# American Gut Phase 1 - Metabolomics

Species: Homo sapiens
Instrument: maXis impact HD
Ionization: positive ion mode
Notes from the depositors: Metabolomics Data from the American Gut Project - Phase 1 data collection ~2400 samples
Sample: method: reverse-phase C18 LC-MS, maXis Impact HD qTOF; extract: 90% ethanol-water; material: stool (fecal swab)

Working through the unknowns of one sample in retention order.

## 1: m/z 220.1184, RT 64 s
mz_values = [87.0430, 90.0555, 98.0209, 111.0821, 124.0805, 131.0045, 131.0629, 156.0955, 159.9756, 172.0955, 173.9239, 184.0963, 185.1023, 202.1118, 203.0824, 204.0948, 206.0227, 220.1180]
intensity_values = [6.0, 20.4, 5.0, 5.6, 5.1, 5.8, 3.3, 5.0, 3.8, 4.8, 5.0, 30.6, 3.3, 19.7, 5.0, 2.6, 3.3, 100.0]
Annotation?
Tentatively pantothenic acid, CC(C)(CO)C(O)C(=O)NCCC(=O)O or a related isomer (C9H17NO5, [M+H]+).

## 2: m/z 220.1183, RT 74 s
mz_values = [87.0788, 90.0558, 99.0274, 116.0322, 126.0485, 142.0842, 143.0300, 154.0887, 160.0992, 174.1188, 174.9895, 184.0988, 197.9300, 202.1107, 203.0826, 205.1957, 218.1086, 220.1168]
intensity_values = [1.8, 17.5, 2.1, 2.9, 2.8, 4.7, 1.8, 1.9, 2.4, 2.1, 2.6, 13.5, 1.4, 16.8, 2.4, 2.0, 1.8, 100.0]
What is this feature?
Ion formula C9H18NO5+; adduct and structure open. This scan alone may not settle the call.

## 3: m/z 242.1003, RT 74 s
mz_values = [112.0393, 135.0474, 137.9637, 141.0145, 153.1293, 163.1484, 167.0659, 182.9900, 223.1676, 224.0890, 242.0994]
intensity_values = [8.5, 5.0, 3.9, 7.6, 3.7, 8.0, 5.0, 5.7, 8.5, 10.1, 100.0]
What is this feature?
Tentative composition C9H17NNaO5+.

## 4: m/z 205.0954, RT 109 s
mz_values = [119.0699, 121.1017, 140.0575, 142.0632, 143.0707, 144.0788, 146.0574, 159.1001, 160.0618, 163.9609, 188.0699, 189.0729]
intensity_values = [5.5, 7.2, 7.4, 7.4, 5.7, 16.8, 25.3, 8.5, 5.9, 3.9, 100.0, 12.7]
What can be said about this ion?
Low-mass fragments fit 143.0707 C7H11O3+. No confident formula. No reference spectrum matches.

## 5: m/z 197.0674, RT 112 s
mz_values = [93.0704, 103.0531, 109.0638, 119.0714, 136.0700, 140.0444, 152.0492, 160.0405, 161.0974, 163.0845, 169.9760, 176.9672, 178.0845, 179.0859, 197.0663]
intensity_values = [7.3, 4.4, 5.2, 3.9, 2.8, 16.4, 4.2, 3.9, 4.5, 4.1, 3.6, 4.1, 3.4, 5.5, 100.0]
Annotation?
Ion formula C7H9N4O3+; adduct and structure open. This scan alone may not settle the call.

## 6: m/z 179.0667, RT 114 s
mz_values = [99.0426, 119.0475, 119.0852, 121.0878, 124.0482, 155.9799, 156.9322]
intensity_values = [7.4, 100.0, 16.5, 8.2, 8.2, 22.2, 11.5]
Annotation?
Tentative composition C8H12NaO3+. This scan alone may not settle the call.
Peak formulas, by exact mass: 119.0475: C6H8NaO+ (loss of C2H4O2)

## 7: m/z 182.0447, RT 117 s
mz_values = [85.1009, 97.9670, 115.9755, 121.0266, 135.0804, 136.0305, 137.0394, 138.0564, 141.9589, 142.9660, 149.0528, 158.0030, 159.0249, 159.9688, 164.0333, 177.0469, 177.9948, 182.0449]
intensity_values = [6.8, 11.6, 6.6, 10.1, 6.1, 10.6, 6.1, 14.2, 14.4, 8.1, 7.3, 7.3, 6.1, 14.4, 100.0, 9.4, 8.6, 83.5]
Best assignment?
Ion C8H8NO4+, likely [M+H]+ of C8H7NO4; structure open.
Ranked candidates for C8H7NO4 [M+H]+: 3-Aminophthalic acid, Nc1cccc(C(=O)O)c1C(=O)O: 0.13; 2-hydroxy-5-[(E)-hydroxyiminomethyl]benzoic acid, O=C(O)c1cc(C=NO)ccc1O: 0.04; 4-aminophthalic acid, Nc1ccc(C(=O)O)c(C(=O)O)c1: 0.03; not listed: 0.80
Peak formulas, by exact mass: 182.0449: C8H8NO4+ (precursor); 164.0333: C8H6NO3+ (loss of H2O)

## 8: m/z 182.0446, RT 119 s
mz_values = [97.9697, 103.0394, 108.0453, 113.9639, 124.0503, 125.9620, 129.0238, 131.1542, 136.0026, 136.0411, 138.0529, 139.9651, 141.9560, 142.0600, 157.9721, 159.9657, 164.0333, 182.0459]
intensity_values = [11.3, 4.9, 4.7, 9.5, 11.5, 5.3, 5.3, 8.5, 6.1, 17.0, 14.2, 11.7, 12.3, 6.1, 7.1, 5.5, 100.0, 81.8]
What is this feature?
Ion C8H8NO4+, likely [M+H]+ of C8H7NO4; structure open. This scan alone may not settle the call.
Peak formulas, by exact mass: 182.0459: C8H8NO4+ (precursor); 164.0333: C8H6NO3+ (loss of H2O)
